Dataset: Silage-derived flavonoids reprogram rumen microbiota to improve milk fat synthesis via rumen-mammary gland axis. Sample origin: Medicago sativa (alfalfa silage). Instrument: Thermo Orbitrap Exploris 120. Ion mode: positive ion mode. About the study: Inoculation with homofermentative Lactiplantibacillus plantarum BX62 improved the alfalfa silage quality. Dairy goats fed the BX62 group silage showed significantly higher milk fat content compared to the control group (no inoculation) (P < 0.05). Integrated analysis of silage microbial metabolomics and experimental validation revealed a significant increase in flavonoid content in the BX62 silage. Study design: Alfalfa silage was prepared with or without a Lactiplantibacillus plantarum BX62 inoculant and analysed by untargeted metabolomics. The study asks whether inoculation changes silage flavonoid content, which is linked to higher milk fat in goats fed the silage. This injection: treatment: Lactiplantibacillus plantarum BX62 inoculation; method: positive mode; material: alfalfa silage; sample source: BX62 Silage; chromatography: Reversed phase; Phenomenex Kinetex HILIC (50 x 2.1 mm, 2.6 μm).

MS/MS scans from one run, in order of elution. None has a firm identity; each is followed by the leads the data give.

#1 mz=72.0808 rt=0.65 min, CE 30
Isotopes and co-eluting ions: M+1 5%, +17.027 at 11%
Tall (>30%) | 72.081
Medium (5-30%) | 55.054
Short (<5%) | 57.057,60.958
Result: The ion is C4H10N+. Possibly formed in the source.
Peaks: 55.054: C4H7+ loss of NH3; 72.081: C4H10N+ (precursor)

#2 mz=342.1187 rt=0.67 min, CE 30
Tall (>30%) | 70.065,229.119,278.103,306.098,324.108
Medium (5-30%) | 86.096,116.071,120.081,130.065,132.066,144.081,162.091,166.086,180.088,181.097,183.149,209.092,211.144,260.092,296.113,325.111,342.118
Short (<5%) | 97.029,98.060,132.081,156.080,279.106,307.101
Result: C15H20NO8+; most likely C15H19NO8 as [M+H]+. No structure assigned. Class: Carboxylic acids and derivatives. The spectrum may be mixed.
Candidates for C15H19NO8 [M+H]+, with the chance of each: O=C(O)C(Cc1ccccc1)NC(=O)C1OC(O)C(O)C(O)C1O (in silico): 14%; none of these: 86%
Peaks: 70.065: C4H8N+; 86.096: C5H12N+; 98.060: C5H8NO+; 116.071: C5H10NO2+; 120.081: C8H10N+; 130.065: C9H8N+; 132.066: C5H10NO3+; 132.081: C9H10N+; 144.081: C10H10N+ loss of C5H10O8; 156.080: C11H10N+ loss of C4H10O8; 162.091: C10H12NO+ loss of C5H8O7; 166.086: C9H12NO2+ loss of C6H8O6; 260.092: C14H14NO4+ loss of CH6O4; 278.103: C14H16NO5+ loss of CH2O2 + H2O; 296.113: C14H18NO6+ loss of CH2O2; 306.098: C15H16NO6+ loss of 2 H2O; 324.108: C15H18NO7+ loss of H2O; 342.118: C15H20NO8+ (precursor)

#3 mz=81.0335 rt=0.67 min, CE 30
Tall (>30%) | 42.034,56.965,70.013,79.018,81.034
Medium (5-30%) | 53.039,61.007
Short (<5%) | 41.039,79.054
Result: C5H5O+; most likely C5H4O as [M+H]+. No structure assigned. The spectrum may be mixed.

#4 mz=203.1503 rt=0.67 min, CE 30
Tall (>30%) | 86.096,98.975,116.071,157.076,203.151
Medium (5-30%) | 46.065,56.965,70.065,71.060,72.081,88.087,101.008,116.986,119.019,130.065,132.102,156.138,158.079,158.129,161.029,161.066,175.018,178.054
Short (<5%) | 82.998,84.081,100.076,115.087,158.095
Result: Best ion formula, uncertain: C8H19N4O2+. The spectrum may be mixed.

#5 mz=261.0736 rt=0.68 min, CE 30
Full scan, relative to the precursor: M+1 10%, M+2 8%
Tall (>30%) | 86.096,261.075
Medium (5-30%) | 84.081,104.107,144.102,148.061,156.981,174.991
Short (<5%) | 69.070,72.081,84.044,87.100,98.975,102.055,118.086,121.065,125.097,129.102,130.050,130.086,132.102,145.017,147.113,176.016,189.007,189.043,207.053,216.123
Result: Small ions: 148.061 C5H10NO4+, 144.102 C7H14NO2+, 104.107 C5H14NO+, 86.096 C5H12N+, 84.081 C5H10N+.

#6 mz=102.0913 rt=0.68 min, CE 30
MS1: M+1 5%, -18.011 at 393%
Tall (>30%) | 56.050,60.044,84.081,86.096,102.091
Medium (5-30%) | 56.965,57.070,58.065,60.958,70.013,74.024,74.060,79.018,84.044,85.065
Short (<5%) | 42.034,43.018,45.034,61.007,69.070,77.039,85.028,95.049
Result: The ion is C5H12NO+.
Peaks: 43.018: C2H3O+ loss of C3H9N; 56.050: C3H6N+ loss of C2H6O; 57.070: C4H9+ loss of CH3NO; 58.065: C3H8N+ loss of C2H4O; 60.044: C2H6NO+ loss of C3H6; 74.060: C3H8NO+ loss of C2H4; 84.081: C5H10N+ loss of H2O; 85.065: C5H9O+ loss of NH3; 102.091: C5H12NO+ (precursor)

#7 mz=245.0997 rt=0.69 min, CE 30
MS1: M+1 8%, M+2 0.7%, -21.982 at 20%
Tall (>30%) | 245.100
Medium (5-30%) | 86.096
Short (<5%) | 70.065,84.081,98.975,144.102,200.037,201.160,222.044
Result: Small ions: 86.096 C5H12N+, 84.081 C5H10N+, 70.065 C4H8N+.

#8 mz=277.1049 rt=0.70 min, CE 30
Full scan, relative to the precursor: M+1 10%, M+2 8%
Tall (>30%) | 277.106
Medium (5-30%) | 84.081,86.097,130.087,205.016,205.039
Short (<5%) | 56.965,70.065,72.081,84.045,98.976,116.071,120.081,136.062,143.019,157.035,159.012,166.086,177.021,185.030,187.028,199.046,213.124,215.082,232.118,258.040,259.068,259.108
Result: Small ions: 136.062 C5H6N5+, 130.087 C6H12NO2+, 120.081 C8H10N+, 116.071 C5H10NO2+, 86.097 C5H12N+, 84.081 C5H10N+, 84.045 C4H6NO+, 72.081 C4H10N+, 70.065 C4H8N+.
